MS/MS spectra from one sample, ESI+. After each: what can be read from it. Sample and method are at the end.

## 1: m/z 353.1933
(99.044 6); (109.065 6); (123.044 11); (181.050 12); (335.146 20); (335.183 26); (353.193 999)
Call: Best ion formula, uncertain: C17H30NaO6+. It comes off at 2.8 min.
Peak assignments: 353.193: C17H30NaO6+ (precursor); 335.183: C17H28NaO5+ (loss of H2O); 181.050: C9H9O4+; 123.044: C7H7O2+; 109.065: C7H9O+; 99.044: C5H7O2+

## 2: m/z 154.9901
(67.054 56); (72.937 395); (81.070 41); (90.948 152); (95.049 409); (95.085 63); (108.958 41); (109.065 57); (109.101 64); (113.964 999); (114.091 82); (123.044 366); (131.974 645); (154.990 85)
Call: Reads as iron adduct ion (FeC4H7N2O+). It comes off at 2.8 min.

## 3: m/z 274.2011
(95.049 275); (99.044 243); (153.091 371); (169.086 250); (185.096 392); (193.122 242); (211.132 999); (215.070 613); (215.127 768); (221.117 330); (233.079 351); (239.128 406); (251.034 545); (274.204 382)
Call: Best ion formula, uncertain: C14H28NO4+. It comes off at 2.8 min.
Peak assignments: 274.204: C14H28NO4+ (precursor); 215.127: C11H19O4+ (loss of C3H9N); 211.132: C12H19O3+ (loss of C2H9NO); 193.122: C12H17O2+ (loss of C2H11NO2); 99.044: C5H7O2+; 95.049: C6H7O+

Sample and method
Source given for the study: built environment
Instrument: Q Exactive
Extract: 50% ethanol
Material: linoleum surface swab
Surface location: door_handle_labOrOffice
Setting: office building
Method: C18 positive ESI Q Exactive Plus
Study: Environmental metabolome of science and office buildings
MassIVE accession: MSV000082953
